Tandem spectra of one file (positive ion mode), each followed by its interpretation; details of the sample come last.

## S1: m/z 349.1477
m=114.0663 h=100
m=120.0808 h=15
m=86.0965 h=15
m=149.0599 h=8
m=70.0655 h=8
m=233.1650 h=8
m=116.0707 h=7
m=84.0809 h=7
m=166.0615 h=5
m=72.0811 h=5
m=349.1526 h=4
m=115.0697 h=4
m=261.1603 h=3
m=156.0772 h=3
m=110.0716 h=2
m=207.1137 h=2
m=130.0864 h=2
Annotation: By mass alone: 120.0808 C8H10N+, 116.0707 C5H10NO2+, 86.0965 C5H12N+, 84.0809 C5H10N+, 70.0655 C4H8N+. Commonly read as 120.0808 (phenylalanine immonium), though other structures fit. No formula scored well. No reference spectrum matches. It comes off at 2.0 min.

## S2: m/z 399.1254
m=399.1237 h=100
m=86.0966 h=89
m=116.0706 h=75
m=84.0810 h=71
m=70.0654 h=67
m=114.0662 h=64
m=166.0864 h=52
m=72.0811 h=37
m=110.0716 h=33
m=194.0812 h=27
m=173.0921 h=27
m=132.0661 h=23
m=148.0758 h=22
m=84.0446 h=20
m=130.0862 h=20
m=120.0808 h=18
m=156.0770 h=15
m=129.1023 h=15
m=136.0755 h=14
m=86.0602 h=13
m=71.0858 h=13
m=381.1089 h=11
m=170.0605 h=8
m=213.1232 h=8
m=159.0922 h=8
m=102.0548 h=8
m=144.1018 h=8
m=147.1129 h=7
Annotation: By mass alone: 132.0661 C5H10NO3+, 120.0808 C8H10N+, 116.0706 C5H10NO2+, 102.0548 C4H8NO2+, 86.0966 C5H12N+, 86.0602 C4H8NO+, 84.0810 C5H10N+, 84.0446 C4H6NO+, 72.0811 C4H10N+, 71.0858 C5H11+, 70.0654 C4H8N+. Commonly read as 120.0808 (phenylalanine immonium), 86.0966 (leucine or isoleucine immonium), 84.0810 (lysine or pipecolate immonium), though other structures fit. No formula scored well. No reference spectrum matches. It comes off at 2.0 min.

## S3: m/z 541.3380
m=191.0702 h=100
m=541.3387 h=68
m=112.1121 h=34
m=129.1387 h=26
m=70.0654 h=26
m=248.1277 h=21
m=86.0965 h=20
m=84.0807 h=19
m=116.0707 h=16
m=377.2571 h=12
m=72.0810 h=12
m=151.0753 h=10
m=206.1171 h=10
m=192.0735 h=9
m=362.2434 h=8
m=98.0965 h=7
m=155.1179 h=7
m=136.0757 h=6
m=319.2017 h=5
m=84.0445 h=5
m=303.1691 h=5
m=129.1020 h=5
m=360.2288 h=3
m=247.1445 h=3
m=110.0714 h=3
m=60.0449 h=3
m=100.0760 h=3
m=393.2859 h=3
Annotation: Ion C30H45N4O5+, likely [M+H]+ of C30H44N4O5; structure open. It comes off at 2.0 min.
Fragment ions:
  m/z 70.0654 C4H8N+
  m/z 72.0810 C4H10N+
  m/z 84.0445 C4H6NO+
  m/z 84.0807 C5H10N+
  m/z 86.0965 C5H12N+
  m/z 98.0965 C6H12N+
  m/z 112.1121 C7H14N+
  m/z 116.0707 C5H10NO2+
  m/z 129.1020 C6H13N2O+
  m/z 129.1387 C7H17N2+
  m/z 136.0757 C8H10NO+
  m/z 151.0753 C9H11O2+
  m/z 155.1179 C8H15N2O+
  m/z 191.0702 C11H11O3+
  m/z 206.1171 C12H16NO2+
  m/z 248.1277 C14H18NO3+
  m/z 303.1691 C17H23N2O3+
  m/z 319.2017 C18H27N2O3+
  m/z 362.2434 C20H32N3O3+
  m/z 377.2571 C25H33N2O+
  m/z 541.3387 C30H45N4O5+ (precursor)

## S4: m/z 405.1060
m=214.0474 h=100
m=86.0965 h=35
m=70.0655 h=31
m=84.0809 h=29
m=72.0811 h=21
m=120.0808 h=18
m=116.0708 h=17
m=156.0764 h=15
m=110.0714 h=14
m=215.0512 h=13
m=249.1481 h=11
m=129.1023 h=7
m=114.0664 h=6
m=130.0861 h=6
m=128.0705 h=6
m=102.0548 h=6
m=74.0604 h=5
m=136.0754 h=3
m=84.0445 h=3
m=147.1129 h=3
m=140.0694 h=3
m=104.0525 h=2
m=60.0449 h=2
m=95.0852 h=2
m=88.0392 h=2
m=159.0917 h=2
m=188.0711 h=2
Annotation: Best ion formula, uncertain: C20H18N2NaO6+. It comes off at 2.0 min.
Fragment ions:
  m/z 70.0655 C4H8N+
  m/z 72.0811 C4H10N+
  m/z 74.0604 C3H8NO+
  m/z 84.0809 C5H10N+
  m/z 102.0548 C4H8NO2+
  m/z 116.0708 C5H10NO2+
  m/z 120.0808 C8H10N+
  m/z 128.0705 C6H10NO2+
  m/z 130.0861 C6H12NO2+
  m/z 214.0474 C10H9NNaO3+

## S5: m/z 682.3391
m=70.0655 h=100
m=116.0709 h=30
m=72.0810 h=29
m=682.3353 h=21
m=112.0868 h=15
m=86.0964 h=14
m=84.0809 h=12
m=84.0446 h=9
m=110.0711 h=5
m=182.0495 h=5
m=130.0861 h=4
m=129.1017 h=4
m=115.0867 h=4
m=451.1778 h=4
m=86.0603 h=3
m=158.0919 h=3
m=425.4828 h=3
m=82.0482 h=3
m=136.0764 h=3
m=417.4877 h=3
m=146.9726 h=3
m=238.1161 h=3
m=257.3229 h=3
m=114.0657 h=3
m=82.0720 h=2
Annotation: By mass alone: 116.0709 C5H10NO2+, 110.0711 C5H8N3+, 86.0964 C5H12N+, 84.0809 C5H10N+, 84.0446 C4H6NO+, 72.0810 C4H10N+, 70.0655 C4H8N+. Commonly read as 70.0655 (proline immonium), though other structures fit. No formula scored well. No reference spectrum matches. It comes off at 2.0 min.

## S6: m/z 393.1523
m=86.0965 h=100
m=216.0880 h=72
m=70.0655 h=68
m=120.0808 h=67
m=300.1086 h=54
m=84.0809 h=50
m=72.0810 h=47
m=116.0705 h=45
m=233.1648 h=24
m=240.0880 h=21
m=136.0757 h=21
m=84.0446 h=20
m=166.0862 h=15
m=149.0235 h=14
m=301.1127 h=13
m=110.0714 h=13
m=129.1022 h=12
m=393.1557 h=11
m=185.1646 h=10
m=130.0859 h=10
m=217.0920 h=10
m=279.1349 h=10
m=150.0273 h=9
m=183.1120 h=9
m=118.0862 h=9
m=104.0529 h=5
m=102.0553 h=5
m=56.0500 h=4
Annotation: Tentatively COC(=O)NC(C(=O)OC)C(O)Cc1c(C)nc2n(C)c3nc[nH]c3c(=O)n12 (C16H20N6O6, [M+H]+). It comes off at 2.0 min.
Fragment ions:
  m/z 56.0500 C3H6N+
  m/z 70.0655 C4H8N+
  m/z 72.0810 C4H10N+
  m/z 84.0446 C4H6NO+
  m/z 84.0809 C5H10N+
  m/z 86.0965 C5H12N+
  m/z 102.0553 C4H8NO2+
  m/z 110.0714 C5H8N3+
  m/z 116.0705 C5H10NO2+
  m/z 118.0862 C5H12NO2+
  m/z 120.0808 C8H10N+
  m/z 129.1022 C6H13N2O+
  m/z 130.0859 C6H12NO2+
  m/z 136.0757 C8H10NO+
  m/z 149.0235 C8H5O3+
  m/z 166.0862 C9H12NO2+
  m/z 183.1120 C9H15N2O2+
  m/z 216.0880 C10H10N5O+
  m/z 233.1648 C14H21N2O+
  m/z 300.1086 C14H14N5O3+
  m/z 393.1557 C16H21N6O6+ (precursor)
Structure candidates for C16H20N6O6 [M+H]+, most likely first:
  0.51 COC(=O)NC(C(=O)OC)C(O)Cc1c(C)nc2n(C)c3nc[nH]c3c(=O)n12
  0.49 something else

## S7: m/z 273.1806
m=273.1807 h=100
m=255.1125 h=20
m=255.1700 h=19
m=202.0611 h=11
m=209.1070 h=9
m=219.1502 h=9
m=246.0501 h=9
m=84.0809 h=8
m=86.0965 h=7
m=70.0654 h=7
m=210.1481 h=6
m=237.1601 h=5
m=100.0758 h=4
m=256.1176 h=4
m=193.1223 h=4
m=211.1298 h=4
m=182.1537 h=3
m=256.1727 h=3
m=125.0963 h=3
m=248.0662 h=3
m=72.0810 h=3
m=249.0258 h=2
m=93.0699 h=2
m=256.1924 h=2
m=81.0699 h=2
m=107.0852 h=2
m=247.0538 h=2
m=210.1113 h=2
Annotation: Best ion formula, uncertain: C13H25N2O4+. It comes off at 2.0 min.
Fragment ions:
  m/z 70.0654 C4H8N+
  m/z 72.0810 C4H10N+
  m/z 81.0699 C6H9+
  m/z 84.0809 C5H10N+
  m/z 86.0965 C5H12N+
  m/z 93.0699 C7H9+
  m/z 100.0758 C5H10NO+
  m/z 107.0852 C8H11+
  m/z 125.0963 C8H13O+
  m/z 182.1537 C11H20NO+
  m/z 193.1223 C12H17O2+
  m/z 210.1481 C12H20NO2+
  m/z 219.1502 C13H19N2O+
  m/z 237.1601 C13H21N2O2+
  m/z 255.1700 C13H23N2O3+
  m/z 273.1807 C13H25N2O4+ (precursor)

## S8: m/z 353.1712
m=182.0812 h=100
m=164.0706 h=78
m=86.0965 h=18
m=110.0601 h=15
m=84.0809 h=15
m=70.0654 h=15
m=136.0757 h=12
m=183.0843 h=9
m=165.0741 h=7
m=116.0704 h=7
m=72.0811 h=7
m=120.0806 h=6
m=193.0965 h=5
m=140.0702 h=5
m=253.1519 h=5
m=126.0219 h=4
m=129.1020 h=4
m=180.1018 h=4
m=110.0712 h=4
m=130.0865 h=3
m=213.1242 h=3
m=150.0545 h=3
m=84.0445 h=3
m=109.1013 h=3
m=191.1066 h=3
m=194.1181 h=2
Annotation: By mass alone: 120.0806 C8H10N+, 116.0704 C5H10NO2+, 86.0965 C5H12N+, 84.0809 C5H10N+, 72.0811 C4H10N+, 70.0654 C4H8N+. Commonly read as 86.0965 (leucine or isoleucine immonium), 84.0809 (lysine or pipecolate immonium), 70.0654 (proline immonium), though other structures fit. Candidate ion formulas, none certain: C17H25N2O6+, score 0.17. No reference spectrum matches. It comes off at 2.0 min.

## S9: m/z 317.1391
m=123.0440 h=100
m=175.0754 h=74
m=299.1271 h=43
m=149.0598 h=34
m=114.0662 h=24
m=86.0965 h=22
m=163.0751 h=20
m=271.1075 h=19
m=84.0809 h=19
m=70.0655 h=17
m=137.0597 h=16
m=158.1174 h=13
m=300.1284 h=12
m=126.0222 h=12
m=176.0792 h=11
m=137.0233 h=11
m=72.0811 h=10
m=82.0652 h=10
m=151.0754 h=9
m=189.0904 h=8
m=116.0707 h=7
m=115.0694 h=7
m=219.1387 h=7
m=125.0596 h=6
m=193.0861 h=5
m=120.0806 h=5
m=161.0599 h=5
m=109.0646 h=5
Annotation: By mass alone: 120.0806 C8H10N+, 116.0707 C5H10NO2+, 86.0965 C5H12N+, 84.0809 C5H10N+, 82.0652 C5H8N+, 72.0811 C4H10N+, 70.0655 C4H8N+. Commonly read as 86.0965 (leucine or isoleucine immonium), 84.0809 (lysine or pipecolate immonium), 70.0655 (proline immonium), though other structures fit. No formula scored well. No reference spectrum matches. It comes off at 2.0 min.

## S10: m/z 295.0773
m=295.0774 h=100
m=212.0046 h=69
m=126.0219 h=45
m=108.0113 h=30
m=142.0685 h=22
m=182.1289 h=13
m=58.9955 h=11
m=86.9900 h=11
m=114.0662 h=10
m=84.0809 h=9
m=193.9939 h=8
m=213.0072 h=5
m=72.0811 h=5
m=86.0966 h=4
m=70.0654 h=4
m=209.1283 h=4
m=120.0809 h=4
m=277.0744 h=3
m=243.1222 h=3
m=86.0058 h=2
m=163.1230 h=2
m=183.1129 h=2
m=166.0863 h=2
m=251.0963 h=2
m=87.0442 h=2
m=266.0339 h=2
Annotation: Ion C10H19N2O4S2+, likely [M+H]+ of C10H18N2O4S2; structure open. Likely class: Carboxylic acids and derivatives. It comes off at 2.0 min.
Fragment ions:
  m/z 58.9955 C2H3S+
  m/z 70.0654 C4H8N+
  m/z 72.0811 C4H10N+
  m/z 84.0809 C5H10N+
  m/z 86.0966 C5H12N+
  m/z 86.9900 C3H3OS+
  m/z 108.0113 C2H6NO2S+
  m/z 120.0809 C8H10N+
  m/z 126.0219 C2H8NO3S+
  m/z 142.0685 C7H12NS+
  m/z 193.9939 C5H8NO3S2+
  m/z 212.0046 C5H10NO4S2+
  m/z 295.0774 C10H19N2O4S2+ (precursor)
Structure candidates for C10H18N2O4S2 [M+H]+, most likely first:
  0.48 CCC(C)C1=NC(C(=O)NCCS(=O)(=O)O)CS1
  0.52 something else

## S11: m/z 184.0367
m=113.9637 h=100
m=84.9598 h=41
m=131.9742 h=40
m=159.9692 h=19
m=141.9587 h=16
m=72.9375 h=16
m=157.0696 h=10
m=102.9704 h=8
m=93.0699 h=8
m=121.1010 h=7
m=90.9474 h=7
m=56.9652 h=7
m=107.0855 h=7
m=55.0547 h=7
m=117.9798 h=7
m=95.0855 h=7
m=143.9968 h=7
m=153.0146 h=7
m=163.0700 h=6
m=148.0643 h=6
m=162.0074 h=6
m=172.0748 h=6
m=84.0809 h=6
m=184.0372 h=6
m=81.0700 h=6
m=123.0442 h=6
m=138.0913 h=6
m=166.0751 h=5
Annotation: Likely inorganic or metal-containing ion. A better scan would help confirm this. It comes off at 2.0 min.

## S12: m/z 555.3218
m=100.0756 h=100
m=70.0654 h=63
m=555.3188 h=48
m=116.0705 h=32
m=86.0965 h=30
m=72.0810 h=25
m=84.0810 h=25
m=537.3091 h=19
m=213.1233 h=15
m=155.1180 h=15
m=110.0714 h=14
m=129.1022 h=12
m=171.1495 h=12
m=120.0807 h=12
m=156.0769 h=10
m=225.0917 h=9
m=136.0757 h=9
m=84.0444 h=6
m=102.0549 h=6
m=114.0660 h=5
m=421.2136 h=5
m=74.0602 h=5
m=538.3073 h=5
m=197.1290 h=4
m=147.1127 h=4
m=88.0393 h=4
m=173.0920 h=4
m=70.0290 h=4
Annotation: By mass alone: 171.1495 C9H19N2O+, 120.0807 C8H10N+, 116.0705 C5H10NO2+, 114.0660 C4H8N3O+, 102.0549 C4H8NO2+, 86.0965 C5H12N+, 84.0810 C5H10N+, 84.0444 C4H6NO+, 72.0810 C4H10N+, 70.0654 C4H8N+. Commonly read as 86.0965 (leucine or isoleucine immonium), 84.0810 (lysine or pipecolate immonium), 70.0654 (proline immonium), though other structures fit. No formula scored well. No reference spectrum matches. It comes off at 2.0 min.

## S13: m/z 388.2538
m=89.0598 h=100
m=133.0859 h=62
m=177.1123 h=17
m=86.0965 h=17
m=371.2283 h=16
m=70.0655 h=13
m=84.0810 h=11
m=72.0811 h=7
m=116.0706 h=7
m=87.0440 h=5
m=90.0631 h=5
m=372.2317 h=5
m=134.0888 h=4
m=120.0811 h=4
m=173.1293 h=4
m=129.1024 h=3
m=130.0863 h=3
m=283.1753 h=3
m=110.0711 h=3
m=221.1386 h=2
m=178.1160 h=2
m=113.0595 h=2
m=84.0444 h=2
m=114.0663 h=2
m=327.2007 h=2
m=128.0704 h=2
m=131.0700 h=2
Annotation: Likely Octaethylene glycol, OCCOCCOCCOCCOCCOCCOCCOCCO (C16H34O9, [M+NH4]+). Likely class: Organooxygen compounds. It comes off at 2.0 min.
Fragment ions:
  m/z 87.0440 C4H7O2+
  m/z 89.0598 C4H9O2+ from *CCOCCO
  m/z 177.1123 C8H17O4+ from *CCOCCOCCOCCO
  m/z 371.2283 C16H35O9+
Structure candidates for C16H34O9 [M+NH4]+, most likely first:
  0.88 Octaethylene glycol, OCCOCCOCCOCCOCCOCCOCCOCCO
  0.12 something else

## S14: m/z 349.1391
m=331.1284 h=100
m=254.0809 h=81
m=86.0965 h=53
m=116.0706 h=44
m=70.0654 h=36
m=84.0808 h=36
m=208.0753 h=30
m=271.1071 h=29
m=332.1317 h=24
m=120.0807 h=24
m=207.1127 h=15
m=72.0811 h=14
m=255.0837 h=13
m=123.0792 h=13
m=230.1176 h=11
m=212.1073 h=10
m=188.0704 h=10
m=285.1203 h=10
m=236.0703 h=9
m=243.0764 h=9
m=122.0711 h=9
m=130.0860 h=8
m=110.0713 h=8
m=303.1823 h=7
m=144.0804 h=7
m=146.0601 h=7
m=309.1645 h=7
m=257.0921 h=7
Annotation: Precursor loses H2O to 331.1284. Candidate ion formulas, none certain: C17H21N2O6+, score 0.88. Top candidate: [M+H]+ of C17H20N2O6. Under C17H21N2O6+: fragment formulas: 331.1284 C17H19N2O5+, 271.1071 C15H15N2O3+, 257.0921 C14H13N2O3+, 254.0809 C15H12NO3+, 243.0764 C13H11N2O3+, 236.0703 C15H10NO2+, 230.1176 C14H16NO2+, 212.1073 C14H14NO+, 208.0753 C14H10NO+, 207.1127 C11H15N2O2+, 188.0704 C11H10NO2+, 146.0601 C9H8NO+, 144.0804 C10H10N+, 130.0860 C6H12NO2+, 120.0807 C8H10N+, 116.0706 C5H10NO2+, 86.0965 C5H12N+, 84.0808 C5H10N+, 72.0811 C4H10N+, 70.0654 C4H8N+. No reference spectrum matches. It comes off at 2.0 min.

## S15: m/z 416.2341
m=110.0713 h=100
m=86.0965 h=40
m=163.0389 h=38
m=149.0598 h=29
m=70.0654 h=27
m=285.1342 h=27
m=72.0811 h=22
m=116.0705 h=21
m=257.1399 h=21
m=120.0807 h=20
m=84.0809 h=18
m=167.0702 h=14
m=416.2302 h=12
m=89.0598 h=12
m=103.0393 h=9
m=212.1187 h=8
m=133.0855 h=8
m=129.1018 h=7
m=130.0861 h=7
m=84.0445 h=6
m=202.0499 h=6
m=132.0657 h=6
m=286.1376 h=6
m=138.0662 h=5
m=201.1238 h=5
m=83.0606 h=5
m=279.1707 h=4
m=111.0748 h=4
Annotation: By mass alone: 132.0657 C5H10NO3+, 120.0807 C8H10N+, 116.0705 C5H10NO2+, 103.0393 C4H7O3+, 89.0598 C4H9O2+, 86.0965 C5H12N+, 84.0809 C5H10N+, 84.0445 C4H6NO+, 72.0811 C4H10N+, 70.0654 C4H8N+. Commonly read as 120.0807 (phenylalanine immonium), 86.0965 (leucine or isoleucine immonium), 84.0809 (lysine or pipecolate immonium), though other structures fit. No formula scored well. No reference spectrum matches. It comes off at 2.0 min.

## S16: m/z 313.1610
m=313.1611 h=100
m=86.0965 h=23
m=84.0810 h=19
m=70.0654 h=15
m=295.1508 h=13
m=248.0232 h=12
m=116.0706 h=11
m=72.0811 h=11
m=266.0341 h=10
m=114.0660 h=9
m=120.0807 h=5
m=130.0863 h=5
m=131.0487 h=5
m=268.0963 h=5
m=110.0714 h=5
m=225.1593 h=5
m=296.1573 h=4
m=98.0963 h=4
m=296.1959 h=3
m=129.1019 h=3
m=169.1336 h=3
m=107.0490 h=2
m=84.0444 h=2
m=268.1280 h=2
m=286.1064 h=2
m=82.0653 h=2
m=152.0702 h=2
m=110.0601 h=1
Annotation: Precursor loses H2O to 295.1508. Candidate ion formulas, none certain: C12H21N6O4+, score 0.64; C11H25N2O8+, score 0.09. Top candidate: [M+H]+ of C12H20N6O4. Under C12H21N6O4+: assigned ions: 295.1508 C12H19N6O3+, 169.1336 C9H17N2O+, 152.0702 C8H10NO2+, 130.0863 C6H12NO2+, 129.1019 C6H13N2O+, 120.0807 C8H10N+, 116.0706 C5H10NO2+, 114.0660 C4H8N3O+, 110.0714 C5H8N3+, 110.0601 C6H8NO+, 107.0490 C7H7O+, 98.0963 C6H12N+, 86.0965 C5H12N+, 84.0810 C5H10N+, 84.0444 C4H6NO+, 82.0653 C5H8N+, 72.0811 C4H10N+, 70.0654 C4H8N+. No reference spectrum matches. It comes off at 2.0 min.

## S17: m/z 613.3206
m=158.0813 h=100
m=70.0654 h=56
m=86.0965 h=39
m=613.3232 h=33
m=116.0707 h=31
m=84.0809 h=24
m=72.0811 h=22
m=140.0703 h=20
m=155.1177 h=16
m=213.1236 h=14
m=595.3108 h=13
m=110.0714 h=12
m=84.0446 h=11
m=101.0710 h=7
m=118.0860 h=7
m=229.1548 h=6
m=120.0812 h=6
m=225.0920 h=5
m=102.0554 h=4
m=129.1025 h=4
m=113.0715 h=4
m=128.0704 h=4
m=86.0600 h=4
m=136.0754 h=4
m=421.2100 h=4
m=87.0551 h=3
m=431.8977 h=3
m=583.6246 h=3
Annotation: Precursor loses H2O to 595.3108. By mass alone: 158.0813 C7H12NO3+, 120.0812 C8H10N+, 118.0860 C5H12NO2+, 116.0707 C5H10NO2+, 101.0710 C4H9N2O+, 86.0965 C5H12N+, 84.0809 C5H10N+, 84.0446 C4H6NO+, 72.0811 C4H10N+, 70.0654 C4H8N+. Commonly read as 86.0965 (leucine or isoleucine immonium), 84.0809 (lysine or pipecolate immonium), 70.0654 (proline immonium), though other structures fit. No formula scored well. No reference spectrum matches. It comes off at 2.0 min.

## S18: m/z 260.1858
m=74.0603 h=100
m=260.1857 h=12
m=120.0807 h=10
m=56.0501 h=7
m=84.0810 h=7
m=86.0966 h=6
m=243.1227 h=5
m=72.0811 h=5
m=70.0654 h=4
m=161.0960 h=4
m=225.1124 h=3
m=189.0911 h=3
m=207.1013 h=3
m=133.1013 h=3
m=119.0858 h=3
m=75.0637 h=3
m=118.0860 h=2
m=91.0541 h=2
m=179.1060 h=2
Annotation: Best ion formula, uncertain: C13H26NO4+. It comes off at 2.0 min.
Fragment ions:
  m/z 56.0501 C3H6N+
  m/z 72.0811 C4H10N+
  m/z 74.0603 C3H8NO+
  m/z 84.0810 C5H10N+
  m/z 86.0966 C5H12N+
  m/z 120.0807 C8H10N+
  m/z 260.1857 C13H26NO4+ (precursor)

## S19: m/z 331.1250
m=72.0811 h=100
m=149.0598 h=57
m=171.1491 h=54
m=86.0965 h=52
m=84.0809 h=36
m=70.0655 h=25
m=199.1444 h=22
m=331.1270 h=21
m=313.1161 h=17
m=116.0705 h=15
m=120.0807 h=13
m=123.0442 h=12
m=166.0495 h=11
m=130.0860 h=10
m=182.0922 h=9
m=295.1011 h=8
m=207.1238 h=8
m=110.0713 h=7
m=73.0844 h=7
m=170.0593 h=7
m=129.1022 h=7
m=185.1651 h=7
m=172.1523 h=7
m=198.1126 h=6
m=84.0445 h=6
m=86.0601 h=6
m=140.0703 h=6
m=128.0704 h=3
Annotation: Precursor loses H2O to 313.1161. Candidate ion formulas, none certain: C12H19N4O7+, score 0.55. Top candidate: [M+H]+ of C12H18N4O7. Under C12H19N4O7+: assigned ions: 313.1161 C12H17N4O6+, 199.1444 C10H19N2O2+, 198.1126 C10H16NO3+, 182.0922 C8H12N3O2+, 171.1491 C9H19N2O+, 170.0593 C11H8NO+, 166.0495 C8H8NO3+, 149.0598 C9H9O2+, 140.0703 C7H10NO2+, 130.0860 C6H12NO2+, 129.1022 C6H13N2O+, 123.0442 C7H7O2+, 120.0807 C8H10N+, 116.0705 C5H10NO2+, 110.0713 C5H8N3+, 86.0965 C5H12N+, 86.0601 C4H8NO+, 84.0809 C5H10N+, 84.0445 C4H6NO+, 72.0811 C4H10N+, 70.0655 C4H8N+. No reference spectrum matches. It comes off at 2.0 min.

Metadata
Organism: Mus musculus
MS platform: Q Exactive
Study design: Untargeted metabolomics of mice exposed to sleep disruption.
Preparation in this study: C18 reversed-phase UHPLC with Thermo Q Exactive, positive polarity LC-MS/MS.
Strain: C57BL/6N
Treatment: sleep disruption (group not specified)
Method: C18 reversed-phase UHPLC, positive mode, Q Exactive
Data set: ONR MouseStudy
